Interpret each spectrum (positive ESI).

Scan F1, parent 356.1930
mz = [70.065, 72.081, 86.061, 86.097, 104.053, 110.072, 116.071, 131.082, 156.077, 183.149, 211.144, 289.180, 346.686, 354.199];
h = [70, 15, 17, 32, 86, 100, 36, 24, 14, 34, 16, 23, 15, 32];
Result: Ion formula probably C15H26N5O5+. Confidence 0.53. tR 4.6 min.
Structure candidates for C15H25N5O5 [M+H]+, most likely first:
CC(C)CC(N)C(=O)NC(Cc1cnc[nH]1)C(=O)NC(CO)C(=O)O 5%
CCC(C)C(NC(=O)C(N)Cc1cnc[nH]1)C(=O)NC(CO)C(=O)O 4%
CC(C)CC(NC(=O)C(CO)NC(=O)C(N)Cc1cnc[nH]1)C(=O)O 3%
something else 88%
Fragment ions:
156.077 = C6H10N3O2+
131.082 = C5H11N2O2+
116.071 = C5H10NO2+
110.072 = C5H8N3+
86.097 = C5H12N+
86.061 = C4H8NO+
72.081 = C4H10N+
70.065 = C4H8N+

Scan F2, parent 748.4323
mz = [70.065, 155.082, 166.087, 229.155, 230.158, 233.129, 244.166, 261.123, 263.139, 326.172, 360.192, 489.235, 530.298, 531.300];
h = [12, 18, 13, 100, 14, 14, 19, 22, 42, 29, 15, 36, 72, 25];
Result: Low-mass fragments fit 70.065 C4H8N+. No formula scored well. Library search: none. tR 5.4 min.

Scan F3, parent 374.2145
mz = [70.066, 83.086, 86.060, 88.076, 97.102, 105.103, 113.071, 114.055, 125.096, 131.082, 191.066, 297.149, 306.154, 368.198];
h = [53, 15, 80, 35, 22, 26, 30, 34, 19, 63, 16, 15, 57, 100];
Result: Losses from the precursor: C5H8 to 306.154. Low-mass fragments fit 125.096 C8H13O+, 114.055 C5H8NO2+, 113.071 C5H9N2O+, 105.103 C4H13N2O+, 97.102 C7H13+, 88.076 C4H10NO+, 86.060 C4H8NO+, 83.086 C6H11+, 70.066 C4H8N+. No formula scored well. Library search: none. tR 3.2 min.

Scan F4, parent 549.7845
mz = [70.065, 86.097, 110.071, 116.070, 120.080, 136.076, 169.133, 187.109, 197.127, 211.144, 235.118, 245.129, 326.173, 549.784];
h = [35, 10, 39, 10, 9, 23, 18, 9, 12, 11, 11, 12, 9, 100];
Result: Low-mass fragments fit 136.076 C8H10NO+, 116.070 C5H10NO2+, 86.097 C5H12N+, 70.065 C4H8N+. No formula scored well. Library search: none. tR 5.6 min.

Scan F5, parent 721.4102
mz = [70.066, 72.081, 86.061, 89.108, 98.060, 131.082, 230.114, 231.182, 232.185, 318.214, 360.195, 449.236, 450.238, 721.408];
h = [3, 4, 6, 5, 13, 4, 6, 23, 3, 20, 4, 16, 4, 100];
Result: Low-mass fragments fit 98.060 C5H8NO+, 89.108 C4H13N2+, 86.061 C4H8NO+, 72.081 C4H10N+, 70.066 C4H8N+. No formula scored well. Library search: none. tR 3.5 min.

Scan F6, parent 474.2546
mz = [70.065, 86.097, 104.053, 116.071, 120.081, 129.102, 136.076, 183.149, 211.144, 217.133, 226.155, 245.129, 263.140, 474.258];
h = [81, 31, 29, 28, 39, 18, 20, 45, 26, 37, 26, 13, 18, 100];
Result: Low-mass fragments fit 116.071 C5H10NO2+, 86.097 C5H12N+, 70.065 C4H8N+. No formula scored well. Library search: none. tR 4.9 min.

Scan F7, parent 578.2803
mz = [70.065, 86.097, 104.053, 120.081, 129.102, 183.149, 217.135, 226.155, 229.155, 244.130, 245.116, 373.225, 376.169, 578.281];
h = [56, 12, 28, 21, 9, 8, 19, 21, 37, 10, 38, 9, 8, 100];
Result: Low-mass fragments fit 129.102 C6H13N2O+, 86.097 C5H12N+, 70.065 C4H8N+. No formula scored well. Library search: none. tR 5.9 min.

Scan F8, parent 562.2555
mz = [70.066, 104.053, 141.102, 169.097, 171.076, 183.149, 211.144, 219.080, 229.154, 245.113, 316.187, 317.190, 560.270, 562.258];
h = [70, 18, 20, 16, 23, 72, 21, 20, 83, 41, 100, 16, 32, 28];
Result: C23H40N5O9S+; most likely C23H39N5O9S as [M+H]+. No structure assigned. A better scan would help confirm this. Confidence 0.83. tR 3.6 min.
Fragment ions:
562.258 = C23H40N5O9S+ (precursor)
316.187 = C14H26N3O5+
245.113 = C10H17N2O5+
171.076 = C7H11N2O3+
169.097 = C8H13N2O2+
141.102 = C7H13N2O+
104.053 = C4H10NS+
70.066 = C4H8N+

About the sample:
Species: Burkholderia
Instrument: impact
Preparation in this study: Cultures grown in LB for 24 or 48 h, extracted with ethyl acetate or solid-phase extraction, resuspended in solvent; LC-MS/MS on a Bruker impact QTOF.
Extract: solid-phase extraction
Strain: Burkholderia thailandensis E264
Time: 24 h
Medium: LB
Dataset: Burkholderia trimethoprim LB
